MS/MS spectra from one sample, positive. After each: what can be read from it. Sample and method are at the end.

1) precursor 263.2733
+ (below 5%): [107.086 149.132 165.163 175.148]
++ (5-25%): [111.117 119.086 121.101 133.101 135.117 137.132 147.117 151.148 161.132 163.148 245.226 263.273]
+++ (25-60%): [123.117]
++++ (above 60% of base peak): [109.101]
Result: Low-mass fragments fit 163.148 C12H19+, 151.148 C11H19+, 137.132 C10H17+, 135.117 C10H15+, 123.117 C9H15+, 111.117 C8H15+, 109.101 C8H13+. tR 6.3 min.

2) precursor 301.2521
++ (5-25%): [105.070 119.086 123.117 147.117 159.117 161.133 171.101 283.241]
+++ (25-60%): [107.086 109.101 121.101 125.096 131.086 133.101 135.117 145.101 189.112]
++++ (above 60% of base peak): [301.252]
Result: Low-mass fragments fit 161.133 C12H17+, 159.117 C12H15+, 147.117 C11H15+, 145.101 C11H13+, 135.117 C10H15+, 133.101 C10H13+, 131.086 C10H11+, 125.096 C8H13O+, 123.117 C9H15+, 119.086 C9H11+, 109.101 C8H13+, 107.086 C8H11+, 105.070 C8H9+. tR 6.4 min.

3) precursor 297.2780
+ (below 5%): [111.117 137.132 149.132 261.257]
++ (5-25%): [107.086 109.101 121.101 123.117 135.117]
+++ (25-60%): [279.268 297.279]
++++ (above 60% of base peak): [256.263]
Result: Low-mass fragments fit 123.117 C9H15+, 109.101 C8H13+. tR 6.4 min.

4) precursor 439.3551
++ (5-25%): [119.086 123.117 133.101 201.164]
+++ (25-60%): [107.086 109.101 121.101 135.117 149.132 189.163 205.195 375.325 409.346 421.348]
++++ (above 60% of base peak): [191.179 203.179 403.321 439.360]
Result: Low-mass fragments fit 149.132 C11H17+, 135.117 C10H15+, 133.101 C10H13+, 123.117 C9H15+, 119.086 C9H11+, 109.101 C8H13+, 107.086 C8H11+. tR 6.4 min.

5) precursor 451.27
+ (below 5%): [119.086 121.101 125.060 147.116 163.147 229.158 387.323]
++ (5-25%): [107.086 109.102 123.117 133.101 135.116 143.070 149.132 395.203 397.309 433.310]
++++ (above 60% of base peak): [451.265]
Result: Low-mass fragments fit 149.132 C11H17+, 147.116 C11H15+, 143.070 C7H11O3+, 135.116 C10H15+, 133.101 C10H13+, 125.060 C7H9O2+, 123.117 C9H15+, 119.086 C9H11+, 109.102 C8H13+, 107.086 C8H11+. tR 6.5 min.

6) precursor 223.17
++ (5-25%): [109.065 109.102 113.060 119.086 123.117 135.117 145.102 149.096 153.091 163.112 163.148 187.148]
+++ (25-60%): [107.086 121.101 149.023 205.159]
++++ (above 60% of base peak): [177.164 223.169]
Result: Low-mass fragments fit 163.148 C12H19+, 153.091 C9H13O2+, 149.096 C10H13O+, 135.117 C10H15+, 123.117 C9H15+, 119.086 C9H11+, 113.060 C6H9O2+, 109.102 C8H13+, 109.065 C7H9O+, 107.086 C8H11+. tR 6.5 min.

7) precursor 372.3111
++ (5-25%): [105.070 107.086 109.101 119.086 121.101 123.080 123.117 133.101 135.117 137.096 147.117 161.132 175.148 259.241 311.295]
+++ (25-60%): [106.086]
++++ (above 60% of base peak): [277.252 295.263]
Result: Low-mass fragments fit 161.132 C12H17+, 147.117 C11H15+, 137.096 C9H13O+, 135.117 C10H15+, 133.101 C10H13+, 123.117 C9H15+, 123.080 C8H11O+, 119.086 C9H11+, 109.101 C8H13+, 107.086 C8H11+, 106.086 C4H12NO2+, 105.070 C8H9+. tR 6.6 min.

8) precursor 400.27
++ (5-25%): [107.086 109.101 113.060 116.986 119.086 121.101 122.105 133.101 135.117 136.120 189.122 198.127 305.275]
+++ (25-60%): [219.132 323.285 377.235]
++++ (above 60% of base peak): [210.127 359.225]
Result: Low-mass fragments fit 135.117 C10H15+, 133.101 C10H13+, 119.086 C9H11+, 113.060 C6H9O2+, 109.101 C8H13+, 107.086 C8H11+. tR 6.7 min.

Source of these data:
The study covers: Homo sapiens, Felis catus
Acquired on: qExactive
Study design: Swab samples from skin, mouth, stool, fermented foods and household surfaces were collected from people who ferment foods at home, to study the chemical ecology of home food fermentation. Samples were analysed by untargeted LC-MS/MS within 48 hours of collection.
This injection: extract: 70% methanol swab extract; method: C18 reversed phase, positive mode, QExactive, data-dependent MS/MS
Study: Fermentation Festival Samples GNPS
Keywords: Fermentation
